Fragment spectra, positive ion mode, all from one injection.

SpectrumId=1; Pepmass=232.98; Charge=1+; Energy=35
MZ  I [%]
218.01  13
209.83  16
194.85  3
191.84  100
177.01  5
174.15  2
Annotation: Likely inorganic or metal-containing ion. Eluted at 1100 s.

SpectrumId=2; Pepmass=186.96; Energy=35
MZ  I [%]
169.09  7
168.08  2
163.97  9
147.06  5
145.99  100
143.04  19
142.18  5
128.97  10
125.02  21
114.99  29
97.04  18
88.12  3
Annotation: Likely inorganic or metal-containing ion. A better scan would help confirm this. Eluted at 1102 s.

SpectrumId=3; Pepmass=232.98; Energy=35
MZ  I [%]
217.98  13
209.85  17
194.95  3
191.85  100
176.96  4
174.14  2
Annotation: Likely inorganic or metal-containing ion. A better scan would help confirm this. Eluted at 1103 s.

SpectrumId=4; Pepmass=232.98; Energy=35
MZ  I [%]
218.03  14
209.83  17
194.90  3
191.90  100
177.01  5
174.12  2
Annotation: Likely inorganic or metal-containing ion. Eluted at 1105 s.

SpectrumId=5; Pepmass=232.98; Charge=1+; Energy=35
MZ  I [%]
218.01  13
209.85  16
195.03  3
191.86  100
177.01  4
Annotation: Likely inorganic or metal-containing ion. Eluted at 1108 s.

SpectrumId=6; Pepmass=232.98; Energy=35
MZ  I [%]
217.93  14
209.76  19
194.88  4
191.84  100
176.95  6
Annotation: Likely inorganic or metal-containing ion. A better scan would help confirm this. Eluted at 1110 s.

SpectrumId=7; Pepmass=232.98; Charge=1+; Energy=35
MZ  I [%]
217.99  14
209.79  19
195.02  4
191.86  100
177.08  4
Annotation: Likely inorganic or metal-containing ion. A better scan would help confirm this. Eluted at 1113 s.

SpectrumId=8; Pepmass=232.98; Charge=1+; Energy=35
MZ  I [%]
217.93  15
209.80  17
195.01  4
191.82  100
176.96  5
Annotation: Likely inorganic or metal-containing ion. Eluted at 1118 s.

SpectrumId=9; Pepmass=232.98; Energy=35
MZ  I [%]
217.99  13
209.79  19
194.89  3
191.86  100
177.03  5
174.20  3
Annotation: Likely inorganic or metal-containing ion. A better scan would help confirm this. Eluted at 1121 s.

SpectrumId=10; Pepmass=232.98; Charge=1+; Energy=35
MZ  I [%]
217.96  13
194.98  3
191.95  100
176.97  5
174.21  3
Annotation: Likely inorganic or metal-containing ion. Eluted at 1123 s.

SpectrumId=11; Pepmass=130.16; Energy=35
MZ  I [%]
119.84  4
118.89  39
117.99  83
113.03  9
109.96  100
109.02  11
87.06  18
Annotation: Best ion formula, uncertain: C8H20N+. Eluted at 1124 s.

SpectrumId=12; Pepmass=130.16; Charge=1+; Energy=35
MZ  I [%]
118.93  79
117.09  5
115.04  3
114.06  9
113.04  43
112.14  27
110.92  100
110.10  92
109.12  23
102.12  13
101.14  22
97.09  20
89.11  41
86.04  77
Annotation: Best ion formula, uncertain: C8H20N+. Eluted at 1126 s.

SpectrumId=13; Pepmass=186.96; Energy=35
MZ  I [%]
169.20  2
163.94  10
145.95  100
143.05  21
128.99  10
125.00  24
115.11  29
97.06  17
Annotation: Likely inorganic or metal-containing ion. A better scan would help confirm this. Eluted at 1126 s.

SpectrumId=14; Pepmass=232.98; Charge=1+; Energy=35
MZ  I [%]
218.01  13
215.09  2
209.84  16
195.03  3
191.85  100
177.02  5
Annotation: Likely inorganic or metal-containing ion. A better scan would help confirm this. Eluted at 1127 s.

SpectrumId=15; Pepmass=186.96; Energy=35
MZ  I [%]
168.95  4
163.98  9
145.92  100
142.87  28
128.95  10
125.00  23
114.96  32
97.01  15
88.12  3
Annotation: Likely inorganic or metal-containing ion. A better scan would help confirm this. Eluted at 1129 s.

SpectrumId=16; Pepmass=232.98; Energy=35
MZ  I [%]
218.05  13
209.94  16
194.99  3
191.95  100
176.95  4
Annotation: Likely inorganic or metal-containing ion. A better scan would help confirm this. Eluted at 1130 s.

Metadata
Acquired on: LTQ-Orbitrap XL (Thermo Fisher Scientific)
Sample metadata: blank or medium control
Data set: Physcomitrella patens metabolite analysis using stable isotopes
